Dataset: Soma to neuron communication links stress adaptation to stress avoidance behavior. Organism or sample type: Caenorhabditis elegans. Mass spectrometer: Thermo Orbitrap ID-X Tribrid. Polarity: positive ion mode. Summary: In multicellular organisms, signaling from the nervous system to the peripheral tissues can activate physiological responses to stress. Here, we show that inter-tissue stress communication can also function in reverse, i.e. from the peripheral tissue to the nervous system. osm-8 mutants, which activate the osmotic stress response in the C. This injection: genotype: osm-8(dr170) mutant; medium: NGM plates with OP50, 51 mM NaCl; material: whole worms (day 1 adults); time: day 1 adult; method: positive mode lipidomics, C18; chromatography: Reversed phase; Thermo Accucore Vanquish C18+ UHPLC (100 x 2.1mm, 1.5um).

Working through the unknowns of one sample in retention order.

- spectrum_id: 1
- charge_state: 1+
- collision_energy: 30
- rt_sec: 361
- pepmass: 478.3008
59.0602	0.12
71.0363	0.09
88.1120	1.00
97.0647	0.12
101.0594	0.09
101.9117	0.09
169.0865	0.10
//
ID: Small ions: 101.0594 C5H9O2+, 97.0647 C6H9O+, 88.1120 C5H14N+, 59.0602 C2H7N2+. No confident formula. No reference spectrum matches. The spectrum may be mixed.

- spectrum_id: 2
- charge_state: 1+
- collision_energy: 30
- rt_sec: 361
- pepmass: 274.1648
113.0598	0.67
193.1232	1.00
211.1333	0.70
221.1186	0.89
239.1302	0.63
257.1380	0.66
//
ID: Ion formula C13H24NO5+; adduct and structure open. A better scan would help confirm this.

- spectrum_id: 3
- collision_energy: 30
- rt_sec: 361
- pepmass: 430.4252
53.9630	0.23
82.9226	0.20
88.1117	1.00 C5H14N+
102.1273	0.26 C6H16N+
123.0795	0.27 C8H11O+
//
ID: Best ion formula, uncertain: C26H56NO3+. The spectrum may be mixed.

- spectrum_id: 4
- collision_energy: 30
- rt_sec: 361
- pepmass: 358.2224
59.0604	0.43
65.9952	0.34
70.0834	0.33
88.1120	1.00 C5H14N+
//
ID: Best ion formula, uncertain: C18H32NO6+. A better scan would help confirm this. The spectrum may be mixed.

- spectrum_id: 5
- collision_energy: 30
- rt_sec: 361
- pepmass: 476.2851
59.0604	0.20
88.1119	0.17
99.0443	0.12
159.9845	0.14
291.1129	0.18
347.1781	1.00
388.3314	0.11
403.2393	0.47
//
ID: Small ions: 99.0443 C5H7O2+, 88.1119 C5H14N+, 59.0604 C2H7N2+. No confident formula. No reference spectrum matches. The spectrum may be mixed.

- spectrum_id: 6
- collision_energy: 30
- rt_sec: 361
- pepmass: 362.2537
74.0965	0.73 C4H12N+
74.9104	0.64
97.0646	0.91 C6H9O+
99.0439	1.00 C5H7O2+
113.0597	0.99 C6H9O2+
123.0810	0.69 C8H11O+
269.8259	0.59
//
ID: Best ion formula, uncertain: C18H36NO6+. The spectrum may be mixed.

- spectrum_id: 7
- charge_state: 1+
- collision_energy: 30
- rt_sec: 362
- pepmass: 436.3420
57.0698	0.11 C4H9+
71.0854	0.22 C5H11+
97.0646	0.10 C6H9O+
149.0232	1.00 C8H5O3+
167.0347	0.18
260.9724	0.09
//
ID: Ion C26H46NO4+, likely [M+NH4]+ of C26H42O4; structure open. Class: Benzene and substituted derivatives.
Candidates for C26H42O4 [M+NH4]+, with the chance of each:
- Dinonyl phthalate, CCCCCCCCCOC(=O)c1ccccc1C(=O)OCCCCCCCCC (0.11)
- Octyl decyl phthalate, CCCCCCCCCCOC(=O)c1ccccc1C(=O)OCCCCCCCC (0.05)
- 1-O-heptyl 2-O-undecyl benzene-1,2-dicarboxylate, CCCCCCCCCCCOC(=O)c1ccccc1C(=O)OCCCCCCC (0.04)
- bis(2-ethylheptyl) benzene-1,2-dicarboxylate, CCCCCC(CC)COC(=O)c1ccccc1C(=O)OCC(CC)CCCCC (0.03)
- not listed (0.77)

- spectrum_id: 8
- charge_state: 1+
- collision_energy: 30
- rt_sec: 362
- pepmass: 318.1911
97.0648	0.74 C6H9O+
99.0440	1.00 C5H7O2+
115.0745	0.53 C6H11O2+
123.0807	0.44 C8H11O+
124.8801	0.36
157.0861	0.85 C8H13O3+
195.7802	0.41
//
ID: Ion C15H28NO6+, likely [M+NH4]+ of C15H24O6; structure open.

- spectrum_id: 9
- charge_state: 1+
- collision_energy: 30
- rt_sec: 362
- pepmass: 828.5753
104.1065	0.02
184.0732	1.00 C5H15NO4P+
185.0773	0.02
828.5779	0.03 C45H83NO10P+ (precursor)
//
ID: Best ion formula, uncertain: C45H83NO10P+.

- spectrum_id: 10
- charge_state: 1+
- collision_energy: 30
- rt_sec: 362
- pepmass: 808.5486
86.0968	0.05 C5H12N+
107.0499	0.02
124.9997	0.02
146.1102	0.03
175.0239	0.02
179.8192	0.02
184.0732	1.00 C5H15NO4P+
185.0767	0.03
371.0617	0.02
598.5560	0.02
625.4826	0.07 C40H65O5+
638.0826	0.03
725.1920	0.02
770.4973	0.09
771.4997	0.04
772.5027	0.03
//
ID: Best ion formula, uncertain: C45H79NO9P+.

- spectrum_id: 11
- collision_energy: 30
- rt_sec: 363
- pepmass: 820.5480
86.0962	0.05 C5H12N+
184.0732	1.00 C5H15NO4P+
637.4823	0.08 C41H65O5+
//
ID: Likely the lipid PC 38:7;O (C46H78NO9P, [M+H]+).

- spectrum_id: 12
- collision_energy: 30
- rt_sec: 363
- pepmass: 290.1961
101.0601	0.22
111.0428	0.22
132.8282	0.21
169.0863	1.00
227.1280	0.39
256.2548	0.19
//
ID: Best ion formula, uncertain: C14H28NO5+. Much of the strong signal is not assigned to this ion. The spectrum may be mixed.

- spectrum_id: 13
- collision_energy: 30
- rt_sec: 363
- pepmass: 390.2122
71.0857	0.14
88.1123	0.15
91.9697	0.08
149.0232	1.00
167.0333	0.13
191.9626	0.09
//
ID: Small ions: 167.0333 C8H7O4+, 88.1123 C5H14N+, 71.0857 C5H11+. No confident formula. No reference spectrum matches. The spectrum may be mixed.

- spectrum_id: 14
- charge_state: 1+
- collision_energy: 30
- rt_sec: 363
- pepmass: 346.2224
55.0541	0.09 C4H7+
59.0489	0.09 C3H7O+
59.0602	0.34
60.0805	0.20 C3H10N+
69.0700	0.11 C5H9+
74.0962	0.50 C4H12N+
81.0700	0.11 C6H9+
83.0853	0.11 C6H11+
88.1119	1.00 C5H14N+
93.0698	0.11 C7H9+
95.0489	0.09 C6H7O+
95.0855	0.17 C7H11+
97.0647	0.40 C6H9O+
99.0438	0.48 C5H7O2+
101.0595	0.32 C5H9O2+
102.1277	0.24 C6H16N+
107.0857	0.11 C8H11+
109.0647	0.11 C7H9O+
109.1013	0.19 C8H13+
111.0802	0.26 C7H11O+
113.0594	0.49 C6H9O2+
115.0748	0.25 C6H11O2+
121.1013	0.14 C9H13+
123.0804	0.35 C8H11O+
123.1168	0.14 C9H15+
125.0597	0.12 C7H9O2+
125.0962	0.13 C8H13O+
137.0962	0.13 C9H13O+
139.0756	0.11 C8H11O2+
141.0911	0.14 C8H13O2+
155.1069	0.11 C9H15O2+
157.0864	0.09 C8H13O3+
169.0848	0.22 C9H13O3+
183.1018	0.12 C10H15O3+
185.0813	0.13 C9H13O4+
235.0519	0.10
//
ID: Best ion formula, uncertain: C17H32NO6+. A better scan would help confirm this.
Candidates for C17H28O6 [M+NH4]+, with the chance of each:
- CCCCCCCCCCC(C(=O)O)C1(C(=O)O)CCC(=O)O1 (0.21)
- not listed (0.79)

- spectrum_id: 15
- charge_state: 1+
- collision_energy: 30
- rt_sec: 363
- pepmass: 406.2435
59.0602	0.50
88.1121	1.00 C5H14N+
97.0644	0.51 C6H9O+
188.8868	0.54
238.2644	0.50
301.0309	0.63
//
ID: Best ion formula, uncertain: C19H36NO8+. A better scan would help confirm this.

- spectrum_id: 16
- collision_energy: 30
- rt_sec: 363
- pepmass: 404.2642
88.1120	1.00 C5H14N+
104.0932	0.29
185.0158	0.34
397.9120	0.27
//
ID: Best ion formula, uncertain: C20H38NO7+. A better scan would help confirm this.
